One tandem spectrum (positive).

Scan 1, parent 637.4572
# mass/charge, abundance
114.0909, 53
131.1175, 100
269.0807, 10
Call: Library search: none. Ranked ion formulas (unconfirmed): C39H61N2O5+ (score 0.62, explains 100%). Under C39H61N2O5+: fragments: 269.0807 C16H13O4+, 131.1175 C6H15N2O+, 114.0909 C6H12NO+. Observed at 827 s.

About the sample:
Source: Piper
Instrument: Orbitrap ID-X
Preparation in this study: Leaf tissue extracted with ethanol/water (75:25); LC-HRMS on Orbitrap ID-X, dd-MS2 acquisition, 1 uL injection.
Study design: Twenty-seven Piper species were profiled by untargeted LC-HRMS to survey their chemistry, especially alkaloids. Leaf extracts were analysed in data-dependent acquisition mode. Each run is a different species.
Run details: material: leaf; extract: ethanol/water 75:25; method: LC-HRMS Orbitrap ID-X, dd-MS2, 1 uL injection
Title: Piper Plants LC-HRMS Screening
Keywords: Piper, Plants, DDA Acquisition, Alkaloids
